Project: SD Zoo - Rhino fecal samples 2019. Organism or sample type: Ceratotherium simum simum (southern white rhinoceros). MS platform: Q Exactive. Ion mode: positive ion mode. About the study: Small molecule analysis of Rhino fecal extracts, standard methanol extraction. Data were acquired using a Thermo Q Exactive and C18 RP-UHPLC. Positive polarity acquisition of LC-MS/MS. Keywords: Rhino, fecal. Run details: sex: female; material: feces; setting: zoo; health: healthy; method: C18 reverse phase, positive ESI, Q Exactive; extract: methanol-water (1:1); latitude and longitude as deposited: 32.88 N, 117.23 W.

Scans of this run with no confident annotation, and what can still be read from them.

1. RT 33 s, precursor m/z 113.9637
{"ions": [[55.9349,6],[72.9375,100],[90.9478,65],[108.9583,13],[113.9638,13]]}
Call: Likely iron adduct ion: FeC2H4NO+. Confidence 0.97.

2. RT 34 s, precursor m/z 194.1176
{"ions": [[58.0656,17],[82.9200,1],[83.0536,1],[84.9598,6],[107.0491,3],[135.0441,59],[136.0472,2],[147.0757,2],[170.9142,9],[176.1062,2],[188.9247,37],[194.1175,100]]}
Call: [M]+ of C11H16NO2; best candidate, uncertain: (4-carboxyphenyl)methyl-trimethylazanium, C[N+](C)(C)Cc1ccc(C(=O)O)cc1. Likely class: Benzene and substituted derivatives. Confidence 0.67.
Chance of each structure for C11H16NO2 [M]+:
  (4-carboxyphenyl)methyl-trimethylazanium, C[N+](C)(C)Cc1ccc(C(=O)O)cc1: 0.67
  (3-carboxyphenyl)methyl-trimethylazanium, C[N+](C)(C)Cc1cccc(C(=O)O)c1: 0.03
  something else: 0.30
Fragment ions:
  194.1175: precursor
  135.0441: C8H7O2+ (loss of C3H9N)
  107.0491: C7H7O+ (loss of C4H9NO)
  58.0656: C3H8N+

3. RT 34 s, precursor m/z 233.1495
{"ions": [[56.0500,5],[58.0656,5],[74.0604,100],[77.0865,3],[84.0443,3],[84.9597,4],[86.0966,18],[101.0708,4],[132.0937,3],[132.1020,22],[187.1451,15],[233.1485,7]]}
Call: Ion C10H21N2O4+, likely [M+H]+ of C10H20N2O4; structure open. Likely class: Carboxylic acids and derivatives. Confidence 0.99.
Chance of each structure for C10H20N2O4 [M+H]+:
  Threonylleucine, CC(C)CC(NC(=O)C(N)C(C)O)C(=O)O: 0.30
  Thr-Ile, CCC(C)C(NC(=O)C(N)C(C)O)C(=O)O: 0.10
  something else: 0.60
Fragment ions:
  233.1485: precursor
  187.1451: C9H19N2O2+ (loss of CH2O2)
  132.1020: C6H14NO2+
  86.0966: C5H12N+
  74.0604: C3H8NO+
  58.0656: C3H8N+
  56.0500: C3H6N+

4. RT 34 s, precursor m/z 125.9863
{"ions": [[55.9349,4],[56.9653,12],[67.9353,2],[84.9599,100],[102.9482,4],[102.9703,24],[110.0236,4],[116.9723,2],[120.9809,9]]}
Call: Likely calcium adduct ion: CaC3H4NO2+. Confidence 0.65.

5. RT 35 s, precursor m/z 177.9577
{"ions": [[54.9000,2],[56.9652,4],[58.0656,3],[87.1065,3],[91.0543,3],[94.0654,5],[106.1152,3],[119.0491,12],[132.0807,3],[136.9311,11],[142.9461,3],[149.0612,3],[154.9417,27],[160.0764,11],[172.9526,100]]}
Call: Reads as inorganic or metal-containing ion. Confidence 0.80.

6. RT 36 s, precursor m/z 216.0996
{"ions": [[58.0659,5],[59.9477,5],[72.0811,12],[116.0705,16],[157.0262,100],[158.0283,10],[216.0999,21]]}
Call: Composition C11H15NNaO2+; not identified further. A better scan would help confirm this. Confidence 0.91.
Fragment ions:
  216.0999: precursor
  157.0262: C8H6NaO2+ (loss of C3H9N)
  116.0705: C5H10NO2+
  72.0811: C4H10N+
  58.0659: C3H8N+

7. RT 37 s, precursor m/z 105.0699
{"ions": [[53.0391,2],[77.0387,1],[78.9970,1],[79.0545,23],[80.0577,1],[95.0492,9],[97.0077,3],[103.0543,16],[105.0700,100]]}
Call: Composition C8H9+; not identified further.

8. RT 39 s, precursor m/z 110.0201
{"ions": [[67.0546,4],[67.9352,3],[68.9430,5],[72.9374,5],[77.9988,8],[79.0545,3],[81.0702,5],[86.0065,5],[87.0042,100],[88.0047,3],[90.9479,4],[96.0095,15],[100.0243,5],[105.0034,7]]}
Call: Likely magnesium adduct ion: MgC2H4N3O+. Confidence 0.92.

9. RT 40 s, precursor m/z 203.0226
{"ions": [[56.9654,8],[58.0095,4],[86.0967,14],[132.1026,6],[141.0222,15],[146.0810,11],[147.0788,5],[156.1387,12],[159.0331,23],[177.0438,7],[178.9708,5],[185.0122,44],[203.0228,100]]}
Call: Likely calcium adduct ion: CaC6H11O5+. Confidence 0.80.

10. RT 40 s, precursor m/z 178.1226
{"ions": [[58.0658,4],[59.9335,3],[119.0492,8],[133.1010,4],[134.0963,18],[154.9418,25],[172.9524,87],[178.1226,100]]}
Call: Ion formula probably C11H16NO+.

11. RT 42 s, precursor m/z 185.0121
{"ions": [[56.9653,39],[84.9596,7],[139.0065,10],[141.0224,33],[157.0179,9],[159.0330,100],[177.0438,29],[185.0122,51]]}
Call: Likely calcium adduct ion: CaC6H9O4+. Confidence 0.71.

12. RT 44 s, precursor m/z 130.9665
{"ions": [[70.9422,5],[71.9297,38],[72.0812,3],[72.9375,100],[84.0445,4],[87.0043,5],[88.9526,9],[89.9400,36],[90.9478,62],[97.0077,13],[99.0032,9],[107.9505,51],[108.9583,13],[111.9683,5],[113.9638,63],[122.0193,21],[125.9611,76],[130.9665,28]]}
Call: Reads as inorganic or metal-containing ion. Confidence 0.80.

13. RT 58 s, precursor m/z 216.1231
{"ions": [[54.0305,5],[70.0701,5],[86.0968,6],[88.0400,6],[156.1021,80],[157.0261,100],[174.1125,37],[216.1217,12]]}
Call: Ion formula probably C10H18NO4+. Confidence 0.66.
Fragment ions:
  216.1217: precursor
  174.1125: C8H16NO3+ (loss of C2H2O)
  156.1021: C8H14NO2+ (loss of C2H4O2)
  88.0400: C3H6NO2+
  86.0968: C5H12N+

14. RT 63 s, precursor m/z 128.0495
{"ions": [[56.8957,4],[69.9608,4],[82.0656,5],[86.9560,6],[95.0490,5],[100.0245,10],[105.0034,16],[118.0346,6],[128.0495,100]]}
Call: Ion formula probably C9H6N+. Another ion of the same compound would help confirm this.

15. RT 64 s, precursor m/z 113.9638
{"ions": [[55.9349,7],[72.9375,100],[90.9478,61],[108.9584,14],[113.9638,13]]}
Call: Likely iron adduct ion: FeC2H4NO+. Confidence 0.97.
